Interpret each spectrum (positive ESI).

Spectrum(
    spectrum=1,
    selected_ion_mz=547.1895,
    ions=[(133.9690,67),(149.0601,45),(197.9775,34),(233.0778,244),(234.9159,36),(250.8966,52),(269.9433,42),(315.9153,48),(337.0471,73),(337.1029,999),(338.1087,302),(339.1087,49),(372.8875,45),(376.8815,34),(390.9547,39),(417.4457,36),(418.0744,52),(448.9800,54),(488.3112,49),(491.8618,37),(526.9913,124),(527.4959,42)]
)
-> Ion formula probably C30H31N2O6S+. This scan alone may not settle the call. Retention time: 12.5 min.

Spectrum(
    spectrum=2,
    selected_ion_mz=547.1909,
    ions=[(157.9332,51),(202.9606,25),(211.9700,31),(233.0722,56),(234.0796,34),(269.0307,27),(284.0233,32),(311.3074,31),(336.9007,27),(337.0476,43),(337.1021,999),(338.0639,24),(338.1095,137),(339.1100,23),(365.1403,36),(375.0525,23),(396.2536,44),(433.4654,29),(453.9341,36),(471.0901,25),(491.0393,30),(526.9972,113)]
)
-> Ion formula probably C30H31N2O6S+. This scan alone may not settle the call. Estimated probability 0.72. Retention time: 12.8 min.
Annotated peaks: 337.0476 C14H13N2O6S+; 338.1095 C27H14+•

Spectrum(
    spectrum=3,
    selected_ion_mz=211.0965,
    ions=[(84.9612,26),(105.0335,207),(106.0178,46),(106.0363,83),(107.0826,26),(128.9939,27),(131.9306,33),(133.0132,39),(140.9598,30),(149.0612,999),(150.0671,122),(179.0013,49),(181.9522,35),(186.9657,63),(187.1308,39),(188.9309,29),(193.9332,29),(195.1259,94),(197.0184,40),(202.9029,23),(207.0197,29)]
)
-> Ion formula C11H15O4+; adduct and structure open. This scan alone may not settle the call. Retention time: 12.3 min.

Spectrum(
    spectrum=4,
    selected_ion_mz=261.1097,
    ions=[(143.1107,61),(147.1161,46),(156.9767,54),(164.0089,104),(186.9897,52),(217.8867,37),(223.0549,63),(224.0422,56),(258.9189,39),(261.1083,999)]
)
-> Ion formula C13H18NaO4+; adduct and structure open. This ion alone may not settle the call. Retention time: 12.3 min.

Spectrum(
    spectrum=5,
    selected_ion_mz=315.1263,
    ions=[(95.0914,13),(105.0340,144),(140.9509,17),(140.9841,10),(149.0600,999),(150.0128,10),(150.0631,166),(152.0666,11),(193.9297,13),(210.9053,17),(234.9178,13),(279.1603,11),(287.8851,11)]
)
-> Candidate ion formulas, none certain: C15H23O5S+ (51% of fragment height). Retention time: 12.3 min.

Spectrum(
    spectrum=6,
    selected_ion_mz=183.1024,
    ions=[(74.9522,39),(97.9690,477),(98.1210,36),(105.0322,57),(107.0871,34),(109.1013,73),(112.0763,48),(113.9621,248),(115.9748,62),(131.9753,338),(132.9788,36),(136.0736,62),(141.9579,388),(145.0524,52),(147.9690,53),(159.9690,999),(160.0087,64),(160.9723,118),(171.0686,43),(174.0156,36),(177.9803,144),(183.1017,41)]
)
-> Likely inorganic or metal-containing ion. Estimated probability 0.80. Retention time: 12.6 min.

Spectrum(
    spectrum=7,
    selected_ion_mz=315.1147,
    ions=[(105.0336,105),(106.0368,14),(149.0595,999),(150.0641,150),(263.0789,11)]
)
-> Candidate ion formulas, none certain: C18H20O3P+ (68% of fragment height); C19H20ClO2+ (68% of fragment height). Retention time: 12.9 min.

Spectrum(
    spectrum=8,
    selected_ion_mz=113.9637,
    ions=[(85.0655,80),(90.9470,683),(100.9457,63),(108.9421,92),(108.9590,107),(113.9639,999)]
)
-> Likely inorganic or metal-containing ion. Estimated probability 0.65. Retention time: 12.4 min.

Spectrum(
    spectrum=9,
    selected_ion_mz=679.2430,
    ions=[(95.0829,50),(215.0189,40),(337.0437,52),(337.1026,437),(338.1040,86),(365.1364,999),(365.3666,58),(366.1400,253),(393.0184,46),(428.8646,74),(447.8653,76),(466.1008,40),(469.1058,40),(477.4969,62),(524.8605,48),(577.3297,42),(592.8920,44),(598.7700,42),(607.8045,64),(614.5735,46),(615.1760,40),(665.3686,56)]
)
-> Ion formula probably C35H35N8O5S+. This scan alone may not settle the call. Estimated probability 0.73. Retention time: 12.5 min.
Possible structures for C35H34N8O5S [M+H]+ (probability): [C-]#[N+]C(=Cc1cc2c(s1)-c1ccc(N(C)CCOC(=O)NCc3ccc(COc4nc(N)nc5nc[nH]c45)cc3)cc1C2(C)C)C(=O)OC, p=19%; COC(=O)C(C#N)=Cc1cc2c(s1)-c1ccc(N(C)CCOC(=O)NCc3ccc(COc4nc(N)nc5nc[nH]c45)cc3)cc1C2(C)C, p=8%; other, p=73%
Annotated peaks: 337.1026 C8H17N8O5S+

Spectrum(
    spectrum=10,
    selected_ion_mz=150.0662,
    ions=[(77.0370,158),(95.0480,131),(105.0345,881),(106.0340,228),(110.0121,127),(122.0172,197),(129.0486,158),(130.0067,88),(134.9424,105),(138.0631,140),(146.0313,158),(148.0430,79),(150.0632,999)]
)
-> Ion formula C7H8N3O+; adduct and structure open. This scan alone may not settle the call. Retention time: 12.9 min.

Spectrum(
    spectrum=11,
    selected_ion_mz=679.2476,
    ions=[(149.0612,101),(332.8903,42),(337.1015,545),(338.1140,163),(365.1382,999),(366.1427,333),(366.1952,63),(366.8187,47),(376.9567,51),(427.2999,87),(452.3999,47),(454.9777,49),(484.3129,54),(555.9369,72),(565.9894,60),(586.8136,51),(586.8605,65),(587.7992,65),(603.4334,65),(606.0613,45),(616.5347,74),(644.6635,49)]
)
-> Likely formula C35H34N8O5S ([M+H]+, ion C35H35N8O5S+). This scan alone may not settle the call. Estimated probability 0.74. Retention time: 13.0 min.
Possible structures for C35H34N8O5S [M+H]+ (probability): [C-]#[N+]C(=Cc1cc2c(s1)-c1ccc(N(C)CCOC(=O)NCc3ccc(COc4nc(N)nc5nc[nH]c45)cc3)cc1C2(C)C)C(=O)OC, p=22%; COC(=O)C(C#N)=Cc1cc2c(s1)-c1ccc(N(C)CCOC(=O)NCc3ccc(COc4nc(N)nc5nc[nH]c45)cc3)cc1C2(C)C, p=11%; other, p=67%

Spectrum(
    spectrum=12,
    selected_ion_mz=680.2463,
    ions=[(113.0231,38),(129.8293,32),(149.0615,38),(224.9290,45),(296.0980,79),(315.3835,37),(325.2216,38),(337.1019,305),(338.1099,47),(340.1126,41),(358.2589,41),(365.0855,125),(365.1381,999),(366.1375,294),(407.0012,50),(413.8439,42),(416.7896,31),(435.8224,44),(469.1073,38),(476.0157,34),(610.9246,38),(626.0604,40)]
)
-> Ion formula probably C35H35N8O5S+. The selected precursor is its M+1 isotope peak. Estimated probability 0.60. Retention time: 12.7 min.

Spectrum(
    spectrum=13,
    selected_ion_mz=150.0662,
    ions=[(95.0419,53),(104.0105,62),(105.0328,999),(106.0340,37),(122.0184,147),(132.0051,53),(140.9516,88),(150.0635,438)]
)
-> Ion formula C7H8N3O+; adduct and structure open. Retention time: 12.5 min.

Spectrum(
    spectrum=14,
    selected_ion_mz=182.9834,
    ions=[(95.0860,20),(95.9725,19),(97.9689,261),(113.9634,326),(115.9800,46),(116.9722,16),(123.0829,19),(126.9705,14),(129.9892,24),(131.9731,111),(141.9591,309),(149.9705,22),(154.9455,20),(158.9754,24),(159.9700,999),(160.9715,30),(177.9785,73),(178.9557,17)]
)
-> Likely inorganic or metal-containing ion. Estimated probability 0.80. Retention time: 12.2 min.

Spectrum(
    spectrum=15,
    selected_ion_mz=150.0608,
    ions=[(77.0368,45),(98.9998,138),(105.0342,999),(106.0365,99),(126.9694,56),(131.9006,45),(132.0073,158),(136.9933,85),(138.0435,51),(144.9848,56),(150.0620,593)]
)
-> Ion formula probably C7H10NaO2+. The selected precursor is its M+1 isotope peak. Retention time: 12.6 min.

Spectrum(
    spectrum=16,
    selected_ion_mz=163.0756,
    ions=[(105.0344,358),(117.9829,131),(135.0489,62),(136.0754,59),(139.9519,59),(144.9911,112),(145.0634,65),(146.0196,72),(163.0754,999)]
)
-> Likely formula C10H10O2 ([M+H]+, ion C10H11O2+). Retention time: 12.4 min.

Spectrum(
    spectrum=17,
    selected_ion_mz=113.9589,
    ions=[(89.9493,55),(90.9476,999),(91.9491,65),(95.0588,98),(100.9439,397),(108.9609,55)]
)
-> Likely inorganic or metal-containing ion. This scan alone may not settle the call. Estimated probability 0.54. Retention time: 12.2 min.

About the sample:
Organism: Homo sapiens
Acquired on: maXis
Preparation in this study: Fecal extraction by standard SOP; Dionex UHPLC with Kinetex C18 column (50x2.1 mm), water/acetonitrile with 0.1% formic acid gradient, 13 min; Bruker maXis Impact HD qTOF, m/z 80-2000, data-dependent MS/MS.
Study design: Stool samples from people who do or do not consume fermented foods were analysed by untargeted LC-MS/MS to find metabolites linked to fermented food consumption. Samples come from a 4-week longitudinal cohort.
Sample: material: feces
Data set: Danone fermentation study
Tags: fecal, fermentation, fermented foods
MassIVE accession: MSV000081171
